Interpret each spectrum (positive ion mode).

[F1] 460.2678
{"peak_list": [[460.2696,99.3,"precursor"],[443.2073,14.2],[415.2115,100.0,"C24H31O6+ (loss of C2H7N)"],[281.1381,13.0,"C15H21O5+"],[135.0803,20.7,"C9H11O+"],[119.0858,61.2,"C9H11+"]]}
-> Best ion formula, uncertain: C26H38NO6+. Retention 48 s.

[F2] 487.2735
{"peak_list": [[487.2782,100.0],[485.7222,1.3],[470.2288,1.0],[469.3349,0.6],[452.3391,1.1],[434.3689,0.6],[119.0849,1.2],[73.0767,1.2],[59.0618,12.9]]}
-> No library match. No confident formula. Small ions: 119.0849 C9H11+, 73.0767 C3H9N2+. Retention 49 s.

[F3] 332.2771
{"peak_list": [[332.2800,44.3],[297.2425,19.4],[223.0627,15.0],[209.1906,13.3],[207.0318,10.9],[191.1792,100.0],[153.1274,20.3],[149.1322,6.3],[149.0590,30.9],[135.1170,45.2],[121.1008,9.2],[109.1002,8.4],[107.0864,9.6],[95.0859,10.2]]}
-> Likely formula C18H34O4 ([M+NH4]+, ion C18H38NO4+). Retention 50 s.

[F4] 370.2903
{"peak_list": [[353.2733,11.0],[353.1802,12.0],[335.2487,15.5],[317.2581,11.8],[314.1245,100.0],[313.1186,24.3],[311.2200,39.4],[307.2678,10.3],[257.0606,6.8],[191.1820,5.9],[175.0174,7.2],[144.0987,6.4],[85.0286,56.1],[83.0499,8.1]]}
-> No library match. No confident formula. Small ions: 85.0286 C4H5O2+, 83.0499 C5H7O+. Retention 50 s.

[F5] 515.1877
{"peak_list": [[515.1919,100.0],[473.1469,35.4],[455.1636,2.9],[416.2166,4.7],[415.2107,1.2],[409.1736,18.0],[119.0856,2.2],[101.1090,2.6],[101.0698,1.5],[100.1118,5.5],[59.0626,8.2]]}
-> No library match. No confident formula. Small ions: 119.0856 C9H11+, 100.1118 C6H14N+. Retention 51 s.

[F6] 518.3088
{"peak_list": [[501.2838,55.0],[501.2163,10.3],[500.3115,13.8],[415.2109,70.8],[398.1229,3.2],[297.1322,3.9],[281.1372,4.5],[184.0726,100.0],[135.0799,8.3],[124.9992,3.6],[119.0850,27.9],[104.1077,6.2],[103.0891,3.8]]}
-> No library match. Ranked ion formulas (unconfirmed): C27H45NNaO7+ 0.60; C29H44NO7+ 0.34. The first would be C27H45NO7 as [M+Na]+. Under C27H45NNaO7+: peaks explained: 501.2838 C27H42NaO7+, 415.2109 C22H32NaO6+, 184.0726 C10H11NNaO+, 135.0799 C9H11O+, 119.0850 C9H11+, 104.1077 C5H14NO+. Precursor loses NH3 to 501.2838. Retention 56 s.

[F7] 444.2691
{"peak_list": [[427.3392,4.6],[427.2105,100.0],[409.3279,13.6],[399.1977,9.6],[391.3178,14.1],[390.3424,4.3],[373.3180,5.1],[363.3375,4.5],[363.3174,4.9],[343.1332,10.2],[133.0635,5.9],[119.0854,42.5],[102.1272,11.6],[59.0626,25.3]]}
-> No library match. No confident formula. Small ions: 119.0854 C9H11+, 102.1272 C6H16N+. Retention 61 s.

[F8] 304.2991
{"peak_list": [[304.2995,100.0,"precursor"],[212.2364,15.0,"C14H30N+ (loss of C7H8)"],[91.0552,10.4],[58.0673,2.1]]}
-> Best ion formula, uncertain: C21H38N+. This spectrum alone may not be enough to confirm it. Retention 65 s.
Possible structures for C21H38N [M]+ (probability): 0.54 Benzododecinium, CCCCCCCCCCCC[N+](C)(C)Cc1ccccc1; 0.46 none of these

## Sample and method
Study design: Serum from people with fatty liver disease (NAFLD/NASH) was collected at baseline and after 1 and 12 months of subcutaneous leptin treatment. The study asks how the serum metabolome changes during leptin administration.
Method: positive mode QTOF
Run type: pooled QC
Title: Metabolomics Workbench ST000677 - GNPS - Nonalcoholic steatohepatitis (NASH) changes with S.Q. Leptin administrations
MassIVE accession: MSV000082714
